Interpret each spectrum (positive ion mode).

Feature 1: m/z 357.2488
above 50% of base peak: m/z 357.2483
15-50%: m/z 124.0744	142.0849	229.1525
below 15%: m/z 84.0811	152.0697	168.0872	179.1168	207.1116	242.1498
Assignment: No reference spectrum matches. No formula scored well. Low-mass fragments fit 84.0811 C5H10N+. Commonly read as 84.0811 (lysine or pipecolate immonium), though other structures fit. Elutes at 0.3 min.

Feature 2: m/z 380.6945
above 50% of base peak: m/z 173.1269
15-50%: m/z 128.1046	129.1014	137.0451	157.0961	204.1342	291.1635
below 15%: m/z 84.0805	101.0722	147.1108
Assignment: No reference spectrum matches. No formula scored well. Low-mass fragments fit 84.0805 C5H10N+. Elutes at 0.4 min.

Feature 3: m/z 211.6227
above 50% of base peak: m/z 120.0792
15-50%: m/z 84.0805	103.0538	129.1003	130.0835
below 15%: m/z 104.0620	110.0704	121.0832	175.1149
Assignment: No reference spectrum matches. No formula scored well. Elutes at 0.4 min.

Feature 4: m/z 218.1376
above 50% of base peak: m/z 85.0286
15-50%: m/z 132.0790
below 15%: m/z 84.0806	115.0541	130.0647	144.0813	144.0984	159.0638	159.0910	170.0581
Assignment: Best ion formula, uncertain: C10H20NO4+. Elutes at 0.4 min.
Peak assignments: m/z 159.0638 C7H11O4+ (C3H9N lost); m/z 132.0790 C9H10N+ (CH10O4 lost); m/z 130.0647 C9H8N+ (CH12O4 lost); m/z 115.0541 C9H7+; m/z 85.0286 C4H5O2+; m/z 84.0806 C5H10N+

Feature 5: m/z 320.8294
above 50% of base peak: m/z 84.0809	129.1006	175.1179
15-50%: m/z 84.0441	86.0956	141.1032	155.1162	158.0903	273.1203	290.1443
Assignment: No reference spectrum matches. No formula scored well. Low-mass fragments fit 86.0956 C5H12N+, 84.0809 C5H10N+, 84.0441 C4H6NO+. Commonly read as 86.0956 (leucine or isoleucine immonium), 84.0809 (lysine or pipecolate immonium), 84.0441 (glutamate or glutamine fragment), though other structures fit. Elutes at 0.5 min.

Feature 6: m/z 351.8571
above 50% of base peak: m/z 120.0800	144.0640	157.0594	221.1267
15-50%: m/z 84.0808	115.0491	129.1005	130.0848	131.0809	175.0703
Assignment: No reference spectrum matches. No formula scored well. Low-mass fragments fit 144.0640 C6H10NO3+, 131.0809 C5H11N2O2+, 115.0491 C4H7N2O2+, 84.0808 C5H10N+. Commonly read as 84.0808 (lysine or pipecolate immonium), though other structures fit. Elutes at 0.5 min.

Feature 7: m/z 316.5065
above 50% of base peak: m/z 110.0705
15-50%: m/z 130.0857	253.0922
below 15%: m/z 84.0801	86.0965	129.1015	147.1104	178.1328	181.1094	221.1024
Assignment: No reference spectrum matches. No formula scored well. Low-mass fragments fit 110.0705 C5H8N3+, 86.0965 C5H12N+, 84.0801 C5H10N+. Commonly read as 110.0705 (histidine immonium), though other structures fit. Elutes at 0.5 min.

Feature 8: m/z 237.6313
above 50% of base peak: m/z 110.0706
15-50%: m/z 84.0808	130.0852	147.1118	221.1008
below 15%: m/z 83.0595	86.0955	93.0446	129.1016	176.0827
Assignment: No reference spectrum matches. No formula scored well. Elutes at 0.5 min.

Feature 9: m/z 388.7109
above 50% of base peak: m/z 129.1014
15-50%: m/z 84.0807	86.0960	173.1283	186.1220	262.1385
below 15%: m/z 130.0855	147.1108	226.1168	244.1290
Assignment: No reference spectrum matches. No formula scored well. Low-mass fragments fit 130.0855 C6H12NO2+, 86.0960 C5H12N+, 84.0807 C5H10N+. Commonly read as 86.0960 (leucine or isoleucine immonium), 84.0807 (lysine or pipecolate immonium), though other structures fit. Elutes at 0.6 min.

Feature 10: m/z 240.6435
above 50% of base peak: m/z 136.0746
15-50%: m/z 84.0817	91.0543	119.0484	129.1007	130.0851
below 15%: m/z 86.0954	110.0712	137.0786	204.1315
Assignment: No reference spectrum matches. No formula scored well. Elutes at 0.7 min.

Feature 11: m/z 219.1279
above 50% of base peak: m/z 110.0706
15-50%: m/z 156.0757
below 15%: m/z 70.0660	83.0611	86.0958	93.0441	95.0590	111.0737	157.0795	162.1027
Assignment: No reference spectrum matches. No formula scored well. Low-mass fragments fit 86.0958 C5H12N+. Elutes at 0.7 min.

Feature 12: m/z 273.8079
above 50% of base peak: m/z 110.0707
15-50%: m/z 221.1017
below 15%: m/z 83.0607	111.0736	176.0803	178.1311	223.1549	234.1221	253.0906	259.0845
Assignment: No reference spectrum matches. No formula scored well. Elutes at 0.8 min.

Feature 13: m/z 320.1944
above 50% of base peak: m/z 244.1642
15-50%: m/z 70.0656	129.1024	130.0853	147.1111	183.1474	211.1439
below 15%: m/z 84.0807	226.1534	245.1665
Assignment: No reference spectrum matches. No formula scored well. Low-mass fragments fit 147.1111 C6H15N2O2+, 84.0807 C5H10N+, 70.0656 C4H8N+. Commonly read as 70.0656 (proline immonium), though other structures fit. Elutes at 0.8 min.

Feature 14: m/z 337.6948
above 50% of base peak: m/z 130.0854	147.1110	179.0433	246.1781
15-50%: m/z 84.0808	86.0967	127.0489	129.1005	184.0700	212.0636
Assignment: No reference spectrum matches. No formula scored well. Low-mass fragments fit 127.0489 C5H7N2O2+, 86.0967 C5H12N+, 84.0808 C5H10N+. Commonly read as 86.0967 (leucine or isoleucine immonium), 84.0808 (lysine or pipecolate immonium), though other structures fit. Elutes at 0.8 min.

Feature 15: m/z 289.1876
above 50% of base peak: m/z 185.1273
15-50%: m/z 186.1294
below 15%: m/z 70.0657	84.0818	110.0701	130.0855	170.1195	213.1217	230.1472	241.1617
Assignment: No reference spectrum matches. Ranked ion formulas (unconfirmed): C12H25N4O4+ (51% of fragment height). Low-mass fragments fit 130.0855 C6H12NO2+, 110.0701 C5H8N3+. Elutes at 0.8 min.

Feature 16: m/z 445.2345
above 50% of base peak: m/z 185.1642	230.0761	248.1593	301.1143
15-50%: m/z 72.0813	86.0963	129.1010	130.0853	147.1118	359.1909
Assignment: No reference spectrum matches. No formula scored well. Low-mass fragments fit 147.1118 C6H15N2O2+, 86.0963 C5H12N+. Commonly read as 86.0963 (leucine or isoleucine immonium), though other structures fit. Elutes at 0.8 min.

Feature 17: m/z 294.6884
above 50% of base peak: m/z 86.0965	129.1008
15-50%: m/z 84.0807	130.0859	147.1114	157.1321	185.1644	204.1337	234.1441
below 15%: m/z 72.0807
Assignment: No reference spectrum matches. No formula scored well. Low-mass fragments fit 86.0965 C5H12N+, 84.0807 C5H10N+, 72.0807 C4H10N+. Commonly read as 86.0965 (leucine or isoleucine immonium), 84.0807 (lysine or pipecolate immonium), though other structures fit. Elutes at 0.9 min.

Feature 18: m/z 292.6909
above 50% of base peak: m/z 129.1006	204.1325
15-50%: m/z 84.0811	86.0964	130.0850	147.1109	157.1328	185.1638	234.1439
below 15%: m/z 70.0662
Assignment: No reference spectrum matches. No formula scored well. Low-mass fragments fit 86.0964 C5H12N+, 84.0811 C5H10N+. Commonly read as 86.0964 (leucine or isoleucine immonium), 84.0811 (lysine or pipecolate immonium), though other structures fit. Elutes at 0.9 min.

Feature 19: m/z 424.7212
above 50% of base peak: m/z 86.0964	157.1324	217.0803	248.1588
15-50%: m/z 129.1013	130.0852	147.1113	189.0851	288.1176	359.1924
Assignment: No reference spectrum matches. No formula scored well. Low-mass fragments fit 147.1113 C6H15N2O2+, 86.0964 C5H12N+. Commonly read as 86.0964 (leucine or isoleucine immonium), though other structures fit. Elutes at 0.9 min.

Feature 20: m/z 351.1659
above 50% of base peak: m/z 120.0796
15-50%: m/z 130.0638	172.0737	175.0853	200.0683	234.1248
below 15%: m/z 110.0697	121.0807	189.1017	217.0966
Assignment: Likely Asn-Phe-Ala, CC(NC(=O)C(Cc1ccccc1)NC(=O)C(N)CC(N)=O)C(=O)O or a close isomer (C16H22N4O5, [M+H]+). Elutes at 1.1 min.
Peak assignments: m/z 234.1248 C14H18O3+•; m/z 217.0966 C12H13N2O2+; m/z 200.0683 C10H8N4O+•; m/z 189.1017 C11H13N2O+; m/z 175.0853 C10H11N2O+; m/z 172.0737 C9H8N4+•; m/z 130.0638 C9H8N+; m/z 110.0697 C5H8N3+
Ranked candidates for C16H22N4O5 [M+H]+: Asn-Phe-Ala, CC(NC(=O)C(Cc1ccccc1)NC(=O)C(N)CC(N)=O)C(=O)O: 0.72; other: 0.28

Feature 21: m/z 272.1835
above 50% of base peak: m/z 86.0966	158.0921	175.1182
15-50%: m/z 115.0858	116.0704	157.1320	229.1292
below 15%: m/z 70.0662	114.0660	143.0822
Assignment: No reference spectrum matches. No formula scored well. Low-mass fragments fit 116.0704 C5H10NO2+, 86.0966 C5H12N+. Commonly read as 86.0966 (leucine or isoleucine immonium), though other structures fit. Elutes at 1.2 min.

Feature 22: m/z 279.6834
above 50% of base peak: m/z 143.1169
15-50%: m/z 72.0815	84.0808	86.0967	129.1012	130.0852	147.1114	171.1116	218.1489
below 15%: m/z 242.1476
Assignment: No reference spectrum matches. No formula scored well. Elutes at 1.2 min.

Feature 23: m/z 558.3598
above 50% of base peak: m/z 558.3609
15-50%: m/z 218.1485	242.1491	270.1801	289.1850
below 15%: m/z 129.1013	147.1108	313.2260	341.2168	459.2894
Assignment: C25H48N7O7+; most likely C25H47N7O7 as [M+H]+. No structure assigned. Class: Polypeptides. Elutes at 1.2 min.
Peak assignments: m/z 558.3609 C25H48N7O7+ precursor; m/z 459.2894 C20H39N6O6+ (C5H9NO lost); m/z 341.2168 C16H29N4O4+; m/z 289.1850 C12H25N4O4+; m/z 270.1801 C13H24N3O3+; m/z 242.1491 C11H20N3O3+; m/z 218.1485 C9H20N3O3+

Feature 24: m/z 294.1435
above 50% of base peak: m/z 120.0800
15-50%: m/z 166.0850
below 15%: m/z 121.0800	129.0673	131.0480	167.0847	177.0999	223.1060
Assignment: Likely Ala-Gly-Phe, CC(N)C(=O)NCC(=O)NC(Cc1ccccc1)C(=O)O or a close isomer (C14H19N3O4, [M+H]+). Class: Polypeptides. Elutes at 1.5 min.
Peak assignments: m/z 223.1060 C11H15N2O3+ (C3H5NO lost); m/z 167.0847 C13H11+; m/z 166.0850 C9H12NO2+; m/z 131.0480 C9H7O+
Ranked candidates for C14H19N3O4 [M+H]+: Ala-Gly-Phe, CC(N)C(=O)NCC(=O)NC(Cc1ccccc1)C(=O)O: 0.74; other: 0.26

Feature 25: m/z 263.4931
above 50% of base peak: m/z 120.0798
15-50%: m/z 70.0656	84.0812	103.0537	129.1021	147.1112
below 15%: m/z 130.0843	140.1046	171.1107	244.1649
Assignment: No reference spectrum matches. No formula scored well. Elutes at 1.6 min.

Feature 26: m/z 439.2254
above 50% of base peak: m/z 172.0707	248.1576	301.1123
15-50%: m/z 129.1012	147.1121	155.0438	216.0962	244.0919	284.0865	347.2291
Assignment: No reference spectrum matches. No formula scored well. Low-mass fragments fit 155.0438 C6H7N2O3+, 147.1121 C6H15N2O2+. Elutes at 1.6 min.

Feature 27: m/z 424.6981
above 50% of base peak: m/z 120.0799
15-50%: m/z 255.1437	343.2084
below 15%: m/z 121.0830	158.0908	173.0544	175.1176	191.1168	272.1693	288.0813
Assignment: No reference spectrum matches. No formula scored well. Low-mass fragments fit 173.0544 C6H9N2O4+. Elutes at 1.8 min.

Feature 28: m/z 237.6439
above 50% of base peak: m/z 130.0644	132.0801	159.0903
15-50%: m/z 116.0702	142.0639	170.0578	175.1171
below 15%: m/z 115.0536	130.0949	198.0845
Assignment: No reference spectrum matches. No formula scored well. Elutes at 2.3 min.

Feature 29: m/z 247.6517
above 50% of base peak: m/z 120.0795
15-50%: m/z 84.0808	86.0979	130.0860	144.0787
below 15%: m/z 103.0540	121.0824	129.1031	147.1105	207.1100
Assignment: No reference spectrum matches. No formula scored well. Elutes at 2.4 min.

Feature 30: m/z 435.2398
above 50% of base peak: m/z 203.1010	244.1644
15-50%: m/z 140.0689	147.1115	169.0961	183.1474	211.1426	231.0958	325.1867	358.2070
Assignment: Reads as magnesium adduct ion (MgC15H38N3O8Na+). Elutes at 2.6 min.

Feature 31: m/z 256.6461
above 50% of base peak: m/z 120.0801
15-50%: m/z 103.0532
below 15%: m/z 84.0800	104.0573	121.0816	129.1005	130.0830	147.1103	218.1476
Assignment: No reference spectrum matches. No formula scored well. Elutes at 2.7 min.

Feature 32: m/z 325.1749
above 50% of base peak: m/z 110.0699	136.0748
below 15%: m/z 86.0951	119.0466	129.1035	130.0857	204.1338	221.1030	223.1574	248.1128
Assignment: Best ion formula, uncertain: C16H25N2O5+. Elutes at 2.8 min.
Peak assignments: m/z 221.1030 C12H15NO3+•; m/z 136.0748 C8H10NO+; m/z 130.0857 C6H12NO2+; m/z 86.0951 C5H12N+
Ranked candidates for C16H24N2O5 [M+H]+: CC(C)CC(NC(=O)C(O)C(N)Cc1ccc(O)cc1)C(=O)O: 0.13; other: 0.87

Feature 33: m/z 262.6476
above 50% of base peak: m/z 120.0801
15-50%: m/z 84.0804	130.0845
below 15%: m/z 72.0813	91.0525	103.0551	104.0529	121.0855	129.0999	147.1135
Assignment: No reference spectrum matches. No formula scored well. Elutes at 2.8 min.

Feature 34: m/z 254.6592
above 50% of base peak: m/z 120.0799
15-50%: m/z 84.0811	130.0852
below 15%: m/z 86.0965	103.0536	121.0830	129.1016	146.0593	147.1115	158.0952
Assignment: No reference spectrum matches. No formula scored well. Elutes at 2.8 min.

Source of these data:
Source given for the study: food metagenome
Mass spectrometer: maXis
Extract: ethanol-water
Method: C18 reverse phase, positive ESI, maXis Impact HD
Material: food
Title: GFOP - Food - Plate1-26;28
Keywords: Food, Global FoodOmics, GFOP, Beverage
